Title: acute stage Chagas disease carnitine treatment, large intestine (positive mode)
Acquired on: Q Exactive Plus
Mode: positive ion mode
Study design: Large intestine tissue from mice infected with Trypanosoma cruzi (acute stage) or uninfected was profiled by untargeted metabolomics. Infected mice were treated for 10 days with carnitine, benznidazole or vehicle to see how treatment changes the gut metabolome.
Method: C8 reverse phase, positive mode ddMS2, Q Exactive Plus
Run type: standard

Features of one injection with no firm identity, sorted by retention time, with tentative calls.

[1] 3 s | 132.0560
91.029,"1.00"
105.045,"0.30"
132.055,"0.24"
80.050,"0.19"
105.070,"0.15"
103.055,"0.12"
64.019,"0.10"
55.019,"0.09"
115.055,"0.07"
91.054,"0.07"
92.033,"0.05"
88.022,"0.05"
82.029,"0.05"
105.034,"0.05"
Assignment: Ion formula probably C7H6N3+. Another ion of the same compound would help confirm this. Estimated probability 0.88.
Peak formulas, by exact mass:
- m/z 132.055 C7H6N3+ (precursor)
- m/z 105.045 C6H5N2+ loss of HCN
- m/z 91.029 C5H3N2+ loss of C2H3N
- m/z 64.019 C4H2N+ loss of C3H4N2

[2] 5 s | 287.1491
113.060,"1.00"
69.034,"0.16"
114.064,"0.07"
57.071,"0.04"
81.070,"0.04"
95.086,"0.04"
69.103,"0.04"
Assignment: [M+H]+ of C14H22O6; best candidate, uncertain: C=C(C)C(=O)OCCOCCOCCOC(=O)C(=C)C. Estimated probability 0.67.
Peak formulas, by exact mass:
- m/z 113.060 C6H9O2+
- m/z 95.086 C7H11+
- m/z 81.070 C6H9+
- m/z 69.034 C4H5O+
- m/z 57.071 C4H9+
Chance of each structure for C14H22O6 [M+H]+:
- C=C(C)C(=O)OCCOCCOCCOC(=O)C(=C)C 0.67
- other 0.33

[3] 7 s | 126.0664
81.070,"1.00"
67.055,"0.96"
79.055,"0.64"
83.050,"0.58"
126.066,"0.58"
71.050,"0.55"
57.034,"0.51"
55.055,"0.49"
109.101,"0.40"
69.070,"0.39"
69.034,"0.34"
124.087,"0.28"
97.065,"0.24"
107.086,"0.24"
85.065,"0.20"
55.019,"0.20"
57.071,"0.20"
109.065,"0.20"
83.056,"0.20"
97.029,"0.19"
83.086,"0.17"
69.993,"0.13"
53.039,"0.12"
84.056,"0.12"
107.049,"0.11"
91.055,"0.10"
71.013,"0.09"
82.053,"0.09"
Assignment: Ion formula probably C5H8N3O+. The call may need more than this one scan.

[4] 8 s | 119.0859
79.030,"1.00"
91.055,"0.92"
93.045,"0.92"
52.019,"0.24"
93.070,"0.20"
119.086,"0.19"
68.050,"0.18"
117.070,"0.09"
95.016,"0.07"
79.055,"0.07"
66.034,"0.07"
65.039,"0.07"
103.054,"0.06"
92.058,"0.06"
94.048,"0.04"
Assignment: Ion formula probably C9H11+. Some main peaks are unassigned, so the spectrum may be mixed.

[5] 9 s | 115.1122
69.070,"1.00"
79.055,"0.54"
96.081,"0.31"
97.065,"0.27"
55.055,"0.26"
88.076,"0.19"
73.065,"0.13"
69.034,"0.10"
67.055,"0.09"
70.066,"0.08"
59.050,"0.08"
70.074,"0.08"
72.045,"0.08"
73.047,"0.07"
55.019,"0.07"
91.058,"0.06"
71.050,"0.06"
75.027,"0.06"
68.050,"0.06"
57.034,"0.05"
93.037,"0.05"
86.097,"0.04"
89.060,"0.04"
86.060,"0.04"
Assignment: Ion C7H15O+, likely [M+H]+ of C7H14O; structure open. Estimated probability 0.89.
Peak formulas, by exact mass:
- m/z 73.065 C4H9O+ loss of C3H6
- m/z 71.050 C4H7O+ loss of C3H8
- m/z 69.070 C5H9+ loss of C2H6O
- m/z 67.055 C5H7+ loss of C2H8O
- m/z 59.050 C3H7O+ loss of C4H8
- m/z 57.034 C3H5O+ loss of C4H10
- m/z 55.055 C4H7+ loss of C3H8O

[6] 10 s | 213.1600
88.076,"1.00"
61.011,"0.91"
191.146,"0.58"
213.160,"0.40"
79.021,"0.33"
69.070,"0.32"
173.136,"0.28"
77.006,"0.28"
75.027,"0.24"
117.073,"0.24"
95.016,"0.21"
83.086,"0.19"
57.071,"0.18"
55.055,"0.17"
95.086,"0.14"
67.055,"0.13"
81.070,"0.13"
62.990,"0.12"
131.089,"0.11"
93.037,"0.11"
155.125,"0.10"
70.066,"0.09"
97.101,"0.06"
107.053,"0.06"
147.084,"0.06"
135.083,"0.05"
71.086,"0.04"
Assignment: Ion C11H21N2O2+, likely [M+H]+ of C11H20N2O2; structure open. Some main peaks are unassigned, so the spectrum may be mixed.

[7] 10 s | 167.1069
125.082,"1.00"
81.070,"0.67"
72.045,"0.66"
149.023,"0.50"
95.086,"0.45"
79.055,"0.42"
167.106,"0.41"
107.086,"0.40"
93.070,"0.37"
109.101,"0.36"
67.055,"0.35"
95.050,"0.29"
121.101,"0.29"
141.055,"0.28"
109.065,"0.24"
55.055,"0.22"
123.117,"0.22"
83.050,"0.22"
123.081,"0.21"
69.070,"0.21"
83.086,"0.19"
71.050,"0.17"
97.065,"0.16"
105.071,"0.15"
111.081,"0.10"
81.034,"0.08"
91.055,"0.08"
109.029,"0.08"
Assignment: Ion C10H15O2+, likely [M+H]+ of C10H14O2; structure open. Estimated probability 0.84.
Peak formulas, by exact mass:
- m/z 167.106 C10H15O2+ (precursor)
- m/z 123.117 C9H15+ loss of CO2
- m/z 123.081 C8H11O+ loss of C2H4O
- m/z 121.101 C9H13+ loss of CH2O2
- m/z 111.081 C7H11O+ loss of C3H4O
- m/z 109.101 C8H13+ loss of C2H2O2
- m/z 109.065 C7H9O+ loss of C3H6O
- m/z 109.029 C6H5O2+ loss of C4H10
- m/z 107.086 C8H11+ loss of C2H4O2
- m/z 105.071 C8H9+ loss of C2H6O2
- m/z 97.065 C6H9O+ loss of C4H6O
- m/z 95.086 C7H11+ loss of C3H4O2
- m/z 95.050 C6H7O+ loss of C4H8O
- m/z 93.070 C7H9+ loss of C3H6O2
- m/z 91.055 C7H7+ loss of C3H8O2
- m/z 83.086 C6H11+ loss of C4H4O2
- m/z 83.050 C5H7O+ loss of C5H8O
- m/z 81.070 C6H9+ loss of C4H6O2
- m/z 81.034 C5H5O+ loss of C5H10O
- m/z 79.055 C6H7+ loss of C4H8O2
- m/z 71.050 C4H7O+ loss of C6H8O
- m/z 69.070 C5H9+ loss of C5H6O2
- m/z 67.055 C5H7+
- m/z 55.055 C4H7+

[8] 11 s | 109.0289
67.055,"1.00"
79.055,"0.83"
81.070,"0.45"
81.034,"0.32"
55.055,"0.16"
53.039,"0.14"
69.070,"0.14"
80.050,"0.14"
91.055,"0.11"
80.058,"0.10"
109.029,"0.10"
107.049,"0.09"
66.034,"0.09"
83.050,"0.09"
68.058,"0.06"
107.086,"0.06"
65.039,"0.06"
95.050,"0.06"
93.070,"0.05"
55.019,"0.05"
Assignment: Ion formula probably C6H5O2+. Some main peaks are unassigned, so the spectrum may be mixed.

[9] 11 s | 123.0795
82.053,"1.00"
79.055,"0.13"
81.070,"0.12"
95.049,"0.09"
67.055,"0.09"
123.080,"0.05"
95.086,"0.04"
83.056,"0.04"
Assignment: Ion formula C8H11O+; adduct and structure open. Some main peaks are unassigned, so the spectrum may be mixed.

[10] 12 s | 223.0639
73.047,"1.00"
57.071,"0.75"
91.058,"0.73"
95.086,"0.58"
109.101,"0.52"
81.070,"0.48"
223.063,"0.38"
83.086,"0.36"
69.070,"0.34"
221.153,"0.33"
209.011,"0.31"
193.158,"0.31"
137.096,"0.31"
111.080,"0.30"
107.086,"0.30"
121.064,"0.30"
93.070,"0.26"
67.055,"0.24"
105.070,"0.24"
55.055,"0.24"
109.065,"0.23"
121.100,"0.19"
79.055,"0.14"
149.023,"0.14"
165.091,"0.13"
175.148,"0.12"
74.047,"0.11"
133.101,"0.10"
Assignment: Small ions: 109.065 C7H9O+, 107.086 C8H11+, 105.070 C8H9+, 95.086 C7H11+, 93.070 C7H9+, 83.086 C6H11+, 81.070 C6H9+, 79.055 C6H7+, 69.070 C5H9+, 67.055 C5H7+, 57.071 C4H9+, 55.055 C4H7+.

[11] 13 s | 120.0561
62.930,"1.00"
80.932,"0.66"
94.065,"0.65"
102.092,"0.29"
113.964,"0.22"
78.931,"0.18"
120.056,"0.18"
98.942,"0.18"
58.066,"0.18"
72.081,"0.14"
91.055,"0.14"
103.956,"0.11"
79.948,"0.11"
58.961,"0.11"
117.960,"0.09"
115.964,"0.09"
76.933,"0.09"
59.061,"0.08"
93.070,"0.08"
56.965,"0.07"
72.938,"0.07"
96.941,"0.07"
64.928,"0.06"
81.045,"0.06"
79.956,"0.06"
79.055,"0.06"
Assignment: Ion formula C6H6N3+; adduct and structure open. May be an in-source fragment. Some main peaks are unassigned, so the spectrum may be mixed.

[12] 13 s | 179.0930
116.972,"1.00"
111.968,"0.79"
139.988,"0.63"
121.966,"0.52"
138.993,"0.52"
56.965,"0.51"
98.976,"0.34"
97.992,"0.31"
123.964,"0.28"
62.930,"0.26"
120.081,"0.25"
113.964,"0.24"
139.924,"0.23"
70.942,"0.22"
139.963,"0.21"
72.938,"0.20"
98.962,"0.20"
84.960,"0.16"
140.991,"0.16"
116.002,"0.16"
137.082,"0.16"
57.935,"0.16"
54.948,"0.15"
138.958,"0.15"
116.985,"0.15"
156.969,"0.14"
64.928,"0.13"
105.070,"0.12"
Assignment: Ion formula C8H11N4O+; adduct and structure open. A better scan would help confirm this. Some main peaks are unassigned, so the spectrum may be mixed.

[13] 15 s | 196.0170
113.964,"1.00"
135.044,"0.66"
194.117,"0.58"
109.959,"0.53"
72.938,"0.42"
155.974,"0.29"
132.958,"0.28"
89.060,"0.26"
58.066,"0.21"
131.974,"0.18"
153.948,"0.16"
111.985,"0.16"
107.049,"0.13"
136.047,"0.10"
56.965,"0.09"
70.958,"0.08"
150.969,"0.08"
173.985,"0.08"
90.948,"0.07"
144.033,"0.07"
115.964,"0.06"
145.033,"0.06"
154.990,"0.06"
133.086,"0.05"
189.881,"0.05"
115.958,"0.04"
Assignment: Likely iron adduct ion: FeC6H10N3O+. Estimated probability 0.94.

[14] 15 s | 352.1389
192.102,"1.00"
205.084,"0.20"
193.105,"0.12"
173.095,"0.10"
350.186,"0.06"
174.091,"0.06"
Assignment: Not annotated.

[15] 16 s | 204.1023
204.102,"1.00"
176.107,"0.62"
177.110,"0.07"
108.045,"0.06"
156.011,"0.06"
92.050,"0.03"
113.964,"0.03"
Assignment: Losses from the precursor: CO to 176.107. Ranked ion formulas (unconfirmed): C12H14NO2+ (49% of fragment height). If right, neutral C12H13NO2, [M+H]+. If C12H14NO2+: assigned ions: 176.107 C11H14NO+, 108.045 C6H6NO+, 92.050 C6H6N+.

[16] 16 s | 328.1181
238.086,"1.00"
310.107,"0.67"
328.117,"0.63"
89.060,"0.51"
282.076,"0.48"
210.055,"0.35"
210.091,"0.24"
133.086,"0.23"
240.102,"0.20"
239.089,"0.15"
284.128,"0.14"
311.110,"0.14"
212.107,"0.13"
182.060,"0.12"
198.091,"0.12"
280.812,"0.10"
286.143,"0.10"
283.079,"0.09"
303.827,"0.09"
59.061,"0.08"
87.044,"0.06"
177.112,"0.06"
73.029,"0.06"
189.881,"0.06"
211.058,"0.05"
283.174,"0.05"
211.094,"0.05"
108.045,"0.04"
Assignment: Ion C18H18NO5+, likely [M+H]+ of C18H17NO5; structure open. Estimated probability 0.73.
Peak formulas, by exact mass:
- m/z 328.117 C18H18NO5+ (precursor)
- m/z 284.128 C17H18NO3+ loss of CO2
- m/z 282.076 C16H12NO4+ loss of C2H6O
- m/z 240.102 C15H14NO2+ loss of C3H4O3
- m/z 238.086 C15H12NO2+ loss of C3H6O3
- m/z 212.107 C14H14NO+
- m/z 210.055 C13H8NO2+
- m/z 198.091 C13H12NO+
- m/z 182.060 C12H8NO+
- m/z 108.045 C6H6NO+
- m/z 87.044 C4H7O2+
- m/z 73.029 C3H5O2+

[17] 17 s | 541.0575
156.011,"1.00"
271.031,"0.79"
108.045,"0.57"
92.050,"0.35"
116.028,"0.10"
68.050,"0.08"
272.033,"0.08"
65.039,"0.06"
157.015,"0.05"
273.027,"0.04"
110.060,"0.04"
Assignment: The ion at 271.031 would be the monomer if this is a proton-bound dimer. Small ions: 108.045 C6H6NO+, 92.050 C6H6N+, 68.050 C4H6N+, 65.039 C5H5+.

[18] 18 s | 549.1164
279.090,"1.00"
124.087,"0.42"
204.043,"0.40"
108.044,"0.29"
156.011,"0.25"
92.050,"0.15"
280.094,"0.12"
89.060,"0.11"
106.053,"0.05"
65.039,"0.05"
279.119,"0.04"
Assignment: Small ions: 124.087 C6H10N3+, 108.044 C6H6NO+, 92.050 C6H6N+, 89.060 C4H9O2+.

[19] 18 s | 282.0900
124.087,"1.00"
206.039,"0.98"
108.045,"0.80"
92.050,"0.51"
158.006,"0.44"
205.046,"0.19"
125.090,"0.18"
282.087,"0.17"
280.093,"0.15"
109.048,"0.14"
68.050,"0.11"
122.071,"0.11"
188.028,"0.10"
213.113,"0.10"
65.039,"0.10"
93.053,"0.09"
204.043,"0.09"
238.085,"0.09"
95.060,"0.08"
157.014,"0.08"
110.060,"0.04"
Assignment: Small ions: 124.087 C6H10N3+, 122.071 C6H8N3+, 108.045 C6H6NO+, 95.060 C5H7N2+, 92.050 C6H6N+, 68.050 C4H6N+, 65.039 C5H5+.
